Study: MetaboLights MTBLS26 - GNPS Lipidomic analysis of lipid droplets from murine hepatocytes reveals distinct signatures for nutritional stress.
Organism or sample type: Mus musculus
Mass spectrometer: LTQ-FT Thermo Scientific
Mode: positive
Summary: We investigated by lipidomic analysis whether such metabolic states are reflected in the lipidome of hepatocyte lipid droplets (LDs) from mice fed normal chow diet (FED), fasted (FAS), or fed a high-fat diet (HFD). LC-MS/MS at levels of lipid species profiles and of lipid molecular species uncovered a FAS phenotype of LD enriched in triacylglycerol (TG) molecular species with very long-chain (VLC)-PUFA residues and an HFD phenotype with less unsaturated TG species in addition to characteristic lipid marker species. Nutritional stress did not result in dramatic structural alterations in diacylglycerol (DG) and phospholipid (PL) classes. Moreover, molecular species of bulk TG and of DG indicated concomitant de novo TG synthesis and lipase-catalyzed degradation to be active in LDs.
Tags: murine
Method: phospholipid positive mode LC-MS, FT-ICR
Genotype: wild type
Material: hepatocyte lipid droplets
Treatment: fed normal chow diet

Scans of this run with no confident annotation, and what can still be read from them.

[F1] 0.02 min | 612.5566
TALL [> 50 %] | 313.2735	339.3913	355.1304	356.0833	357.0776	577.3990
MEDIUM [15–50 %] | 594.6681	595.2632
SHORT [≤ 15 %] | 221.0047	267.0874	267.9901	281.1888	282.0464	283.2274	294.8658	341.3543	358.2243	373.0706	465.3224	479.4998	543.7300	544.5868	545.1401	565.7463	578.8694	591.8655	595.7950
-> Ion formula probably C37H74NO5+. Some main peaks are unassigned, so the spectrum may be mixed.

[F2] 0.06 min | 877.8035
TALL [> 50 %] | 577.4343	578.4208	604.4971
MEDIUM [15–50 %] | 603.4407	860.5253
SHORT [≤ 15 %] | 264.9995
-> Ion formula probably C55H106NO6+. What was isolated is the M+1 isotope of that ion.

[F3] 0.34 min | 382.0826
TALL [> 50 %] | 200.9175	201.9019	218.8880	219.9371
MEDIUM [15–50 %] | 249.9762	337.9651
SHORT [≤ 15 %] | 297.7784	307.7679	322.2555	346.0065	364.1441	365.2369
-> Reads as inorganic or metal-containing ion. Estimated probability 0.65.

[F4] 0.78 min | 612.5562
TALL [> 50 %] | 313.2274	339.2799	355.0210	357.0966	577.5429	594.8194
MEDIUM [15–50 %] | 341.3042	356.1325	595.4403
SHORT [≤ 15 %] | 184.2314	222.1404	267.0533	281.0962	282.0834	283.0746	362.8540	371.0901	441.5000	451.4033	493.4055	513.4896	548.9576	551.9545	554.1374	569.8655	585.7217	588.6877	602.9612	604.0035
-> Ion formula probably C37H74NO5+. Some main peaks are unassigned, so the spectrum may be mixed.

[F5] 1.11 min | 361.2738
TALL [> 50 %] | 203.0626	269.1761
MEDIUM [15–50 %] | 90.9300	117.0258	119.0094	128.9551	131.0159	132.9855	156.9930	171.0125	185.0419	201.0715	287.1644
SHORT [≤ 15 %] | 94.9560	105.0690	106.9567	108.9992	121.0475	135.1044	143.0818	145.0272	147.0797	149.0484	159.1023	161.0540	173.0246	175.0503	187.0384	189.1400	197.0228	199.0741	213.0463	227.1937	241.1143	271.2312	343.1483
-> Ion formula probably C23H37O3+. A better scan would help confirm this. Some main peaks are unassigned, so the spectrum may be mixed.

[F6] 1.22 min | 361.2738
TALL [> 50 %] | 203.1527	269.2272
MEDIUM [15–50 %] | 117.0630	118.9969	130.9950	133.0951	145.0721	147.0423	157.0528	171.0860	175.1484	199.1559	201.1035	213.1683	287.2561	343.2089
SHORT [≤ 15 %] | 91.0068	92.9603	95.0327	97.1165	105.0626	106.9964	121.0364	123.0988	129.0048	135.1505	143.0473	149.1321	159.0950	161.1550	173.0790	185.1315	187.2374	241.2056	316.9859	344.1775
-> Ion formula probably C23H37O3+. Some main peaks are unassigned, so the spectrum may be mixed.

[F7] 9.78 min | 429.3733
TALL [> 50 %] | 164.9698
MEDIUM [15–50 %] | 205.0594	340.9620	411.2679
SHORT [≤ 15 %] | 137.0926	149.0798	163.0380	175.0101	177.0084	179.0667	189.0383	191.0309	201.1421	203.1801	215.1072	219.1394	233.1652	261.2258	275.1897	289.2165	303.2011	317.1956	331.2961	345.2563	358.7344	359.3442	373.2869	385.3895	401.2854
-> Ion formula probably C29H49O2+. A better scan would help confirm this. Some main peaks are unassigned, so the spectrum may be mixed.

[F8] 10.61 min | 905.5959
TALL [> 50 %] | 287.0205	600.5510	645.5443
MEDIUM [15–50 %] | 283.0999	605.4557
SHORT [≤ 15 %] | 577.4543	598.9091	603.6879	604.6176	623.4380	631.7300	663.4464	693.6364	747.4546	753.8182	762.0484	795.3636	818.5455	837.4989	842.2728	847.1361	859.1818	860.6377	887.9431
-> Ion formula probably C47H87NO13P+. What was isolated is the M+1 isotope of that ion. Estimated probability 0.61.

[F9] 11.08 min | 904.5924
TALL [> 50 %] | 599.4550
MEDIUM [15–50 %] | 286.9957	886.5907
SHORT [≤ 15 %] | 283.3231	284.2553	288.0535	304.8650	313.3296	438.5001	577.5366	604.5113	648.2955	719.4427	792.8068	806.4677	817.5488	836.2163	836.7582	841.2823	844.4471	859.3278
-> Ion formula probably C47H87NO13P+. A better scan would help confirm this. Estimated probability 0.72.
Peak assignments: 599.4550 C34H63O8+

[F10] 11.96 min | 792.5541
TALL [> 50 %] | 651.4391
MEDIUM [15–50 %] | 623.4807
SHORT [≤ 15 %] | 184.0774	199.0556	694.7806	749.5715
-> Ion formula probably C45H79NO8P+. Estimated probability 0.69.
Peak assignments: 184.0774 C12H10NO+ | 651.4391 C37H64O7P+ (C8H15NO lost)

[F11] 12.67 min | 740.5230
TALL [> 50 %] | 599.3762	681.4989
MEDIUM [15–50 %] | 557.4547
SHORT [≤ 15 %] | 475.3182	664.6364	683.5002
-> Ion formula probably C41H75NO8P+. A better scan would help confirm this. Estimated probability 0.87.
Peak assignments: 475.3182 C25H48O6P+ | 557.4547 C36H61O4+ (C5H14NO4P lost) | 599.3762 C32H56O8P+ (C9H19N lost) | 683.5002 C39H72O7P+ (C2H3NO lost)

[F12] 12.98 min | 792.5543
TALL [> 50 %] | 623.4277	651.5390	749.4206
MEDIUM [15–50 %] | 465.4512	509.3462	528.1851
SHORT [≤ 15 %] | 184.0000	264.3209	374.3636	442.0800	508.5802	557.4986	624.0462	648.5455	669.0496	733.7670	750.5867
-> C45H79NO8P+; most likely C45H78NO8P as [M+H]+. No structure assigned. Estimated probability 0.74.
Peak assignments: 508.5802 C35H74N+ | 651.5390 C43H71O4+ (C2H8NO4P lost)

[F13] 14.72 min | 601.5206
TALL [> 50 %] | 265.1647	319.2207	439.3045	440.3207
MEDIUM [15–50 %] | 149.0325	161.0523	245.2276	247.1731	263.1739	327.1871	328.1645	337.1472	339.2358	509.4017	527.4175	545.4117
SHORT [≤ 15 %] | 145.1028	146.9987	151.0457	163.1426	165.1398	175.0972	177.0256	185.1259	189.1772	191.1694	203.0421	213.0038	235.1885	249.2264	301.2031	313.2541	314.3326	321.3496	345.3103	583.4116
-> Ion formula probably C39H69O4+. A better scan would help confirm this. Some main peaks are unassigned, so the spectrum may be mixed.

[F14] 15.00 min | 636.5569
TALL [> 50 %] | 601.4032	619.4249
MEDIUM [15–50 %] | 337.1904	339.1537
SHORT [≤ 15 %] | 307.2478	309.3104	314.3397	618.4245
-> Ion formula probably C39H74NO5+. A better scan would help confirm this. Some main peaks are unassigned, so the spectrum may be mixed.

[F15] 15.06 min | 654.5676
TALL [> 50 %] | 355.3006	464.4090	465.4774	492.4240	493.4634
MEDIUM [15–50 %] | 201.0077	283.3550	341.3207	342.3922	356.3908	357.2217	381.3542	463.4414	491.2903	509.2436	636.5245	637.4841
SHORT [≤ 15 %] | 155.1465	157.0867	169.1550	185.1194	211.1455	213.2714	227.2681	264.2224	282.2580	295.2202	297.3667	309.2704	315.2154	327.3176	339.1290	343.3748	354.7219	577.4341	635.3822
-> Ion formula probably C39H76NO6+. Estimated probability 0.57.
Peak assignments: 157.0867 C8H13O3+ | 315.2154 C17H31O5+ | 341.3207 C25H41+ | 355.3006 C25H39O+ | 356.3908 C23H50NO+ | 464.4090 C29H54NO3+ (C10H22O3 lost) | 492.4240 C27H58NO6+ (C12H18 lost) | 493.4634 C32H61O3+ (C7H15NO3 lost)
